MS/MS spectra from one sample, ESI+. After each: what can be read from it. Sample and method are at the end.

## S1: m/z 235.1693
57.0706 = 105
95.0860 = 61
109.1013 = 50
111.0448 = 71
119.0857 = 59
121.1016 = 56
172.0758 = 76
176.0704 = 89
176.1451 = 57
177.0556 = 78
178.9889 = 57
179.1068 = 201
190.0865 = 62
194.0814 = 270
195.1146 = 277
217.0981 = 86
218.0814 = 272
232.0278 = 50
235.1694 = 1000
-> Precursor loses C4H8 to 179.1068. By mass alone: 121.1016 C9H13+, 119.0857 C9H11+, 111.0448 C6H7O2+, 109.1013 C8H13+, 95.0860 C7H11+. No confident formula. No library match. It comes off at 23.4 min.

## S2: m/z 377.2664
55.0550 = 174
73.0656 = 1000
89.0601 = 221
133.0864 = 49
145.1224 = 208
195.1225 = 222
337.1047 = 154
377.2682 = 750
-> Ion formula probably C21H38NaO4+. This ion alone may not settle the call. Confidence 0.70. It comes off at 23.1 min.
Assigned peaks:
377.2682 = C21H38NaO4+ precursor
145.1224 = C8H17O2+
73.0656 = C4H9O+
55.0550 = C4H7+

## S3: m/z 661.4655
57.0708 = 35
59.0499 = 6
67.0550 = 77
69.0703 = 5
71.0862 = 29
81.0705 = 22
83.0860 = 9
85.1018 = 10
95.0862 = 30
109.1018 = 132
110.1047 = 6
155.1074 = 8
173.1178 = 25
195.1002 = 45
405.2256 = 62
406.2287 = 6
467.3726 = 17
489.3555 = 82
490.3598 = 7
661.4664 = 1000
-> Ion formula probably C37H66NaO8+. It comes off at 23.0 min.
Assigned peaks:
661.4664 = C37H66NaO8+ precursor
467.3726 = C26H52NaO5+
405.2256 = C21H34NaO6+
195.1002 = C9H16NaO3+
173.1178 = C9H17O3+
155.1074 = C9H15O2+
109.1018 = C8H13+
95.0862 = C7H11+
85.1018 = C6H13+
83.0860 = C6H11+
81.0705 = C6H9+
71.0862 = C5H11+
69.0703 = C5H9+
67.0550 = C5H7+
59.0499 = C3H7O+
57.0708 = C4H9+

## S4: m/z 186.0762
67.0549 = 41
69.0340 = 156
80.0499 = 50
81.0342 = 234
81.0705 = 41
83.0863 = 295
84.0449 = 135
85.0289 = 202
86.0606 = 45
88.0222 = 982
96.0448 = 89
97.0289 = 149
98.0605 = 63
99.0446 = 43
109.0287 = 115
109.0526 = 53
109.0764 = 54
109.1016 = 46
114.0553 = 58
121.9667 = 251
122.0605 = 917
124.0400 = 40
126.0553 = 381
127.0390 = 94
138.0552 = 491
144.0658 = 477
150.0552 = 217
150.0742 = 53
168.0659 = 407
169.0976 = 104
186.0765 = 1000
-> Ion formula C8H12NO4+; adduct and structure open. Confidence 1.00. It comes off at 23.2 min.
Assigned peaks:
186.0765 = C8H12NO4+ precursor
168.0659 = C8H10NO3+
150.0552 = C8H8NO2+
144.0658 = C6H10NO3+
138.0552 = C7H8NO2+
127.0390 = C6H7O3+
126.0553 = C6H8NO2+
124.0400 = C6H6NO2+
122.0605 = C7H8NO+
114.0553 = C5H8NO2+
109.0287 = C6H5O2+
99.0446 = C5H7O2+
98.0605 = C5H8NO+
97.0289 = C5H5O2+
96.0448 = C5H6NO+
86.0606 = C4H8NO+
85.0289 = C4H5O2+
84.0449 = C4H6NO+
83.0863 = C6H11+
81.0705 = C6H9+
81.0342 = C5H5O+
80.0499 = C5H6N+
69.0340 = C4H5O+
67.0549 = C5H7+
Ranked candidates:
N-Acetyl-D-Mannosamine, CC(=O)NC(C=O)C(O)C(O)C(O)CO as [M+H-2H2O]+ 0.21
2-Acetamidoglucal, CC(=O)NC1=COC(CO)C(O)C1O as [M+H-H2O]+ 0.06
CC(=O)NC1C2OCC(O2)C(O)C1O as [M+H-H2O]+ 0.04
not listed 0.69

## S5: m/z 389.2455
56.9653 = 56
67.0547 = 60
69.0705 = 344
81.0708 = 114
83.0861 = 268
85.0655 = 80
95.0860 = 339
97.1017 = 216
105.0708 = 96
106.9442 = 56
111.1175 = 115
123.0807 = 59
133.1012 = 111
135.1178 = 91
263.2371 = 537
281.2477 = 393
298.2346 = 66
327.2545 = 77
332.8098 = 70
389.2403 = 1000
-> By mass alone: 135.1178 C10H15+, 123.0807 C8H11O+, 111.1175 C8H15+, 105.0708 C8H9+, 97.1017 C7H13+, 95.0860 C7H11+, 85.0655 C5H9O+, 83.0861 C6H11+, 69.0705 C5H9+, 67.0547 C5H7+. No confident formula. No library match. It comes off at 23.1 min.

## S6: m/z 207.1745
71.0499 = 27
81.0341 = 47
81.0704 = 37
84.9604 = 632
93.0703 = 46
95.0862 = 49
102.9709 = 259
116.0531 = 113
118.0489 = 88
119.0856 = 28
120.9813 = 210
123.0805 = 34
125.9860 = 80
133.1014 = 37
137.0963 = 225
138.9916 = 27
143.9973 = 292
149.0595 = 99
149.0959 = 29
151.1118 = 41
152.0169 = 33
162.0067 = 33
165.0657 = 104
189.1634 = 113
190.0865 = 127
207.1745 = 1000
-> Likely formula C14H22O ([M+H]+, ion C14H23O+). Much of the strong signal is not assigned to this ion. It comes off at 23.2 min.

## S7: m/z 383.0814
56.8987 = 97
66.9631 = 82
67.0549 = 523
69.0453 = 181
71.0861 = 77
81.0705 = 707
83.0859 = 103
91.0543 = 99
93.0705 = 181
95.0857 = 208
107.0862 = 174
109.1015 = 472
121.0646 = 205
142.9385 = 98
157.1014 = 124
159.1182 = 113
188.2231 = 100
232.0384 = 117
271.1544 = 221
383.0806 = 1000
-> By mass alone: 157.1014 C12H13+, 109.1015 C8H13+, 107.0862 C8H11+, 95.0857 C7H11+, 93.0705 C7H9+, 91.0543 C7H7+, 83.0859 C6H11+, 81.0705 C6H9+, 71.0861 C5H11+, 69.0453 C3H5N2+, 67.0549 C5H7+. Formula candidates: C18H15N4O4S+ (69% of fragment height). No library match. It comes off at 23.3 min.

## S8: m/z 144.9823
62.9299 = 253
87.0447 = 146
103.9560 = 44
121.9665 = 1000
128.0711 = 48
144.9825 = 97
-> Likely inorganic or metal-containing ion. Confidence 0.80. It comes off at 23.3 min.

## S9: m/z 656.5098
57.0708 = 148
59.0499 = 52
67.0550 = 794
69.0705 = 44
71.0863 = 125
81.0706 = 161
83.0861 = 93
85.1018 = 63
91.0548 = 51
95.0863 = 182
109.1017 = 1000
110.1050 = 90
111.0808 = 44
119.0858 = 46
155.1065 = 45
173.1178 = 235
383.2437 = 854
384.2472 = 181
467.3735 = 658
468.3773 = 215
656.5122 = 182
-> Likely formula C37H66O8 ([M+NH4]+, ion C37H70NO8+). Class: Glycerolipids. Confidence 0.93. It comes off at 23.3 min.
Assigned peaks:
656.5122 = C37H70NO8+ precursor
383.2437 = C21H35O6+
173.1178 = C9H17O3+
155.1065 = C9H15O2+
119.0858 = C9H11+
111.0808 = C7H11O+
109.1017 = C8H13+
95.0863 = C7H11+
91.0548 = C7H7+
85.1018 = C6H13+
83.0861 = C6H11+
81.0706 = C6H9+
71.0863 = C5H11+
69.0705 = C5H9+
67.0550 = C5H7+
59.0499 = C3H7O+
57.0708 = C4H9+

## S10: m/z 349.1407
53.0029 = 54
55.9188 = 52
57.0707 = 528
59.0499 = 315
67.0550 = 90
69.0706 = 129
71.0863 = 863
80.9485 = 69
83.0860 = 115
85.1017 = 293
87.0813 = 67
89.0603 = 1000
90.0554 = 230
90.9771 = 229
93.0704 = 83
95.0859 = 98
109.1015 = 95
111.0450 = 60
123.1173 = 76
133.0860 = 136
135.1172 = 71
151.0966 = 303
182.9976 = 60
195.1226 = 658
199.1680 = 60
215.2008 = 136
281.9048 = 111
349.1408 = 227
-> Likely formula C20H22O4 ([M+Na]+, ion C20H22NaO4+). This ion alone may not settle the call. Confidence 0.79. It comes off at 23.5 min.
Assigned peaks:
349.1408 = C20H22NaO4+ precursor
151.0966 = C6H15O4+
135.1172 = C10H15+
123.1173 = C9H15+
111.0450 = C6H7O2+
109.1015 = C8H13+
95.0859 = C7H11+
93.0704 = C7H9+
87.0813 = C5H11O+
85.1017 = C6H13+
83.0860 = C6H11+
71.0863 = C5H11+
69.0706 = C5H9+
67.0550 = C5H7+
59.0499 = C3H7O+
57.0707 = C4H9+
53.0029 = C3HO+

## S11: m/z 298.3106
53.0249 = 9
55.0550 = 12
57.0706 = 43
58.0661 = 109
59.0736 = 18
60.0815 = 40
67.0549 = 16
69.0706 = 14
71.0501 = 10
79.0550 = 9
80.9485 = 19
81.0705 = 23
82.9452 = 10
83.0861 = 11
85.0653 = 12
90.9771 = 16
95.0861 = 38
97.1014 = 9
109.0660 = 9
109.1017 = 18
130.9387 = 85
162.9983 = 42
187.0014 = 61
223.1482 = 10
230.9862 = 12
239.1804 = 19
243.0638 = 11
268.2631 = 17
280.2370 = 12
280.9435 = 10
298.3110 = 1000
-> Ion formula probably C19H40NO+. Confidence 0.87. It comes off at 23.1 min.
Assigned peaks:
298.3110 = C19H40NO+ precursor
109.1017 = C8H13+
97.1014 = C7H13+
95.0861 = C7H11+
85.0653 = C5H9O+
83.0861 = C6H11+
81.0705 = C6H9+
79.0550 = C6H7+
71.0501 = C4H7O+
69.0706 = C5H9+
67.0549 = C5H7+
60.0815 = C3H10N+
58.0661 = C3H8N+
57.0706 = C4H9+
55.0550 = C4H7+

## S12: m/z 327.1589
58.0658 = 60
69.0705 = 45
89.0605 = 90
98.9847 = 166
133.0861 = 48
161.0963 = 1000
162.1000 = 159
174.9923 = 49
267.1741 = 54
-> Likely formula C20H22O4 ([M+H]+, ion C20H23O4+). Confidence 0.83. It comes off at 23.5 min.
Assigned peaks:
161.0963 = C11H13O+
69.0705 = C5H9+

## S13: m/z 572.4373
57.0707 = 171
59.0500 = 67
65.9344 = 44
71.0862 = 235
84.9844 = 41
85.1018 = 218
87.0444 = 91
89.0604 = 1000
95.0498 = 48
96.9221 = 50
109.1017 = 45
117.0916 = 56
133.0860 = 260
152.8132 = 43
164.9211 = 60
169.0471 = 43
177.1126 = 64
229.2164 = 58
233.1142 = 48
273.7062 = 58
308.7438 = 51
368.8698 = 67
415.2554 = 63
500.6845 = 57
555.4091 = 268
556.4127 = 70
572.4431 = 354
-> [M+NH4]+ of C28H58O10; a weak lead is CCCCCCCCCCOCCOCCOCCOCCOCCOCCOCCOCCOCCO or something close to it. Class: Organooxygen compounds. Confidence 0.50. It comes off at 22.9 min.
Assigned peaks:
572.4431 = C28H62NO10+ precursor
415.2554 = C18H39O10+
229.2164 = C14H29O2+
177.1126 = C8H17O4+
133.0860 = C6H13O3+
117.0916 = C6H13O2+
109.1017 = C8H13+
95.0498 = C6H7O+
89.0604 = C4H9O2+
87.0444 = C4H7O2+
85.1018 = C6H13+
71.0862 = C5H11+
59.0500 = C3H7O+
57.0707 = C4H9+
Ranked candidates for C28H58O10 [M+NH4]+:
CCCCCCCCCCOCCOCCOCCOCCOCCOCCOCCOCCOCCO 0.50
CC(C)CCCCCCCOCCOCCOCCOCCOCCOCCOCCOCCOCCO 0.04
not listed 0.46

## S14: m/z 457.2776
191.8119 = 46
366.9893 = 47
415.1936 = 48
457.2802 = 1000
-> Ion formula probably C22H42NaO8+. This ion alone may not settle the call. It comes off at 23.0 min.

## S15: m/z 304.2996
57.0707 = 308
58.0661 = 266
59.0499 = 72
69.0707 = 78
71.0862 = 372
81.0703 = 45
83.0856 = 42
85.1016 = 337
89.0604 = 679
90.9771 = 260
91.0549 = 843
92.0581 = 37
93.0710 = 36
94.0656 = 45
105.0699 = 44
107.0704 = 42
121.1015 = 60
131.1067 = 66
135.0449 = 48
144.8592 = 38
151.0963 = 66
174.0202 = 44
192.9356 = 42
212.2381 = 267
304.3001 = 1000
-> Likely Benzododecinium, CCCCCCCCCCCC[N+](C)(C)Cc1ccccc1 or a close isomer (C21H38N, [M]+). This scan alone may not settle the call. Confidence 0.72. It comes off at 23.5 min.
Assigned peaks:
304.3001 = C21H38N+ precursor
212.2381 = C14H30N+
121.1015 = C9H13+
105.0699 = C8H9+
94.0656 = C6H8N+
93.0710 = C7H9+
91.0549 = C7H7+
85.1016 = C6H13+
83.0856 = C6H11+
81.0703 = C6H9+
71.0862 = C5H11+
69.0707 = C5H9+
58.0661 = C3H8N+
57.0707 = C4H9+
Ranked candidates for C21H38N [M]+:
Benzododecinium, CCCCCCCCCCCC[N+](C)(C)Cc1ccccc1 0.72
not listed 0.28

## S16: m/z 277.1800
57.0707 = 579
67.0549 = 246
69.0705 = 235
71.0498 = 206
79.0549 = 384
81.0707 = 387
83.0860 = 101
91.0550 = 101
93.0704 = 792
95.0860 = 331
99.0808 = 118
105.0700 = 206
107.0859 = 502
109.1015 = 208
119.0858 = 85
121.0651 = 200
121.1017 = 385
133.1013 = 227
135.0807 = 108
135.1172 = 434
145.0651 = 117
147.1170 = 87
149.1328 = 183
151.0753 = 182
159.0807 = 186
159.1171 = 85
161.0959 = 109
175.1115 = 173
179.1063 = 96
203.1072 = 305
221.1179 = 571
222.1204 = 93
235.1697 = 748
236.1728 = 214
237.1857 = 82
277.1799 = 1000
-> Likely formula C17H24O3 ([M+H]+, ion C17H25O3+). Confidence 0.84. It comes off at 23.2 min.
Assigned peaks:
277.1799 = C17H25O3+ precursor
235.1697 = C15H23O2+
221.1179 = C13H17O3+
203.1072 = C13H15O2+
175.1115 = C12H15O+
161.0959 = C11H13O+
159.1171 = C12H15+
159.0807 = C11H11O+
151.0753 = C9H11O2+
149.1328 = C11H17+
147.1170 = C11H15+
145.0651 = C10H9O+
135.1172 = C10H15+
135.0807 = C9H11O+
133.1013 = C10H13+
121.1017 = C9H13+
121.0651 = C8H9O+
119.0858 = C9H11+
109.1015 = C8H13+
107.0859 = C8H11+
105.0700 = C8H9+
99.0808 = C6H11O+
95.0860 = C7H11+
93.0704 = C7H9+
91.0550 = C7H7+
83.0860 = C6H11+
81.0707 = C6H9+
79.0549 = C6H7+
71.0498 = C4H7O+
69.0705 = C5H9+
67.0549 = C5H7+
57.0707 = C4H9+

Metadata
Source: Cyrtopodium glutiniferum
Instrument: Q Exactive Plus
Preparation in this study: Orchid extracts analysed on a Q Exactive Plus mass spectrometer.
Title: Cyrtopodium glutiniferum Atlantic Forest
